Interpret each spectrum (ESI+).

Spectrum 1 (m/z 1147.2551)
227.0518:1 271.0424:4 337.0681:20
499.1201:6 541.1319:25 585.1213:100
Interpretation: Ion formula C52H52NaO28+; adduct and structure open. This ion alone may not settle the call. Much of the strong signal is not assigned to this ion. RT = 5.8 min

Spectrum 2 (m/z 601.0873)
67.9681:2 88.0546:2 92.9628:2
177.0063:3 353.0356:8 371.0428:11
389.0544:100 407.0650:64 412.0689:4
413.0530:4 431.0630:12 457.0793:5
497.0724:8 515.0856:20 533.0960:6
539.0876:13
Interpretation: Ranked ion formulas (unconfirmed): C24H25O16S+ (score 0.62, explains 89%). The first would be C24H24O16S as [M+H]+. Under C24H25O16S+: fragment formulas: 539.0876 C23H23O13S+, 515.0856 C21H23O13S+, 457.0793 C19H21O11S+, 371.0428 C15H15O9S+, 353.0356 C11H13O13+. Mass differences fit C3H2O3 to 515.0856. RT = 5.8 min

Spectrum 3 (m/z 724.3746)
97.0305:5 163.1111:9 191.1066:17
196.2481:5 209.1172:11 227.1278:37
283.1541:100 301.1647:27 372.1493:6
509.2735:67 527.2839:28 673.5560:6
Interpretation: Best ion formula, uncertain: C33H58NO16+. This scan alone may not settle the call. RT = 5.8 min.
Annotated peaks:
  m/z 527.2839 C27H43O10+
  m/z 372.1493 C13H26NO11+
  m/z 301.1647 C15H25O6+
  m/z 283.1541 C15H23O5+
  m/z 227.1278 C12H19O4+
  m/z 209.1172 C12H17O3+
  m/z 191.1066 C12H15O2+
  m/z 163.1111 C11H15O+

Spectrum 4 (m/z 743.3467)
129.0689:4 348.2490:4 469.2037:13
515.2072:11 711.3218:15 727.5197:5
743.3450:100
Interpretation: Best ion formula, uncertain: C34H56NaO16+. RT = 5.9 min.
Annotated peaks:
  m/z 743.3450 precursor
  m/z 711.3218 C33H52NaO15+ (CH4O lost)
  m/z 515.2072 C22H36NaO12+
  m/z 469.2037 C21H34NaO10+
  m/z 129.0689 C10H9+

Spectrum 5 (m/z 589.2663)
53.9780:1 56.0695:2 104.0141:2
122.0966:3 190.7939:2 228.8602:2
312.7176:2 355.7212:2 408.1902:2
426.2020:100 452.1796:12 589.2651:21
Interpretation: Best ion formula, uncertain: C32H37N4O7+. RT = 5.9 min.
Annotated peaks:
  m/z 589.2651 precursor
  m/z 452.1796 C24H26N3O6+
  m/z 426.2020 C23H28N3O5+

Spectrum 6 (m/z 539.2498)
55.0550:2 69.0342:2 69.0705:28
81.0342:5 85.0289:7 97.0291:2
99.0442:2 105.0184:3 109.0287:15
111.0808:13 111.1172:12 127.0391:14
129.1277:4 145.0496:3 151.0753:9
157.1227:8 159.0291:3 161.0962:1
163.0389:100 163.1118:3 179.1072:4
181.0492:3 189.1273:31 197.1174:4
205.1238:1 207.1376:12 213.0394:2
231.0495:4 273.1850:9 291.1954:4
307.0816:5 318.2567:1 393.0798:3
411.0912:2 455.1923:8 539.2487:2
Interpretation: Ranked ion formulas (unconfirmed): C27H39O11+ (score 0.69, explains 100%). The first would be C27H38O11 as [M+H]+. Under C27H39O11+: peaks explained: 455.1923 C22H31O10+, 307.0816 C15H15O7+, 291.1954 C18H27O3+, 273.1850 C18H25O2+, 231.0495 C9H11O7+, 207.1376 C13H19O2+, 189.1273 C13H17O+, 163.0389 C9H7O3+, 157.1227 C9H17O2+, 151.0753 C9H11O2+, 129.1277 C8H17O+, 127.0391 C6H7O3+, 111.1172 C8H15+, 111.0808 C7H11O+, 109.0287 C6H5O2+, 85.0289 C4H5O2+, 81.0342 C5H5O+, 69.0705 C5H9+. RT = 5.9 min

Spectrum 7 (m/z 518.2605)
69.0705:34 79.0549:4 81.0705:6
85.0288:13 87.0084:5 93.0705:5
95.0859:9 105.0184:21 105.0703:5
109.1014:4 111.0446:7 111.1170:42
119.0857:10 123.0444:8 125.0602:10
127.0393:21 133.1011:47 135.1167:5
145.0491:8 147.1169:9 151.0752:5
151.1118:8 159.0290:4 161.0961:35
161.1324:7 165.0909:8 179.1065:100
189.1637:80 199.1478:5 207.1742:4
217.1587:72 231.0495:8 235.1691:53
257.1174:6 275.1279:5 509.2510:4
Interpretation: Best ion formula, uncertain: C24H40NO11+. RT = 6.0 min.
Annotated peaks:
  m/z 275.1279 C16H19O4+
  m/z 257.1174 C16H17O3+
  m/z 235.1691 C15H23O2+
  m/z 231.0495 C9H11O7+
  m/z 217.1587 C15H21O+
  m/z 199.1478 C15H19+
  m/z 189.1637 C14H21+
  m/z 179.1065 C11H15O2+
  m/z 165.0909 C10H13O2+
  m/z 161.1324 C12H17+
  m/z 161.0961 C11H13O+
  m/z 151.1118 C10H15O+
  m/z 151.0752 C9H11O2+
  m/z 147.1169 C11H15+
  m/z 145.0491 C6H9O4+
  m/z 135.1167 C10H15+
  m/z 133.1011 C10H13+
  m/z 127.0393 C6H7O3+
  m/z 125.0602 C7H9O2+
  m/z 123.0444 C7H7O2+
  m/z 119.0857 C9H11+
  m/z 111.1170 C8H15+
  m/z 111.0446 C6H7O2+
  m/z 109.1014 C8H13+
  m/z 105.0703 C8H9+
  m/z 105.0184 C3H5O4+
  m/z 95.0859 C7H11+
  m/z 93.0705 C7H9+
  m/z 87.0084 C3H3O3+
  m/z 85.0288 C4H5O2+
  m/z 81.0705 C6H9+
  m/z 79.0549 C6H7+
  m/z 69.0705 C5H9+

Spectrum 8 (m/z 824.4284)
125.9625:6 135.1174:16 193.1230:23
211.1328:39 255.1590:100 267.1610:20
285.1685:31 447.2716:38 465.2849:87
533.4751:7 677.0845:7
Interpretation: Best ion formula, uncertain: C38H66NO18+. RT = 6.0 min.
Annotated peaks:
  m/z 465.2849 C26H41O7+
  m/z 285.1685 C15H25O5+
  m/z 267.1610 C18H21NO+•
  m/z 255.1590 C14H23O4+
  m/z 211.1328 C12H19O3+
  m/z 193.1230 C12H17O2+
  m/z 135.1174 C10H15+

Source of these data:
Sample origin: Neoblechnum brasiliense
MS platform: Orbitrap Fusion
Material: leaf
Setting: botanical garden, adult live plants
Project: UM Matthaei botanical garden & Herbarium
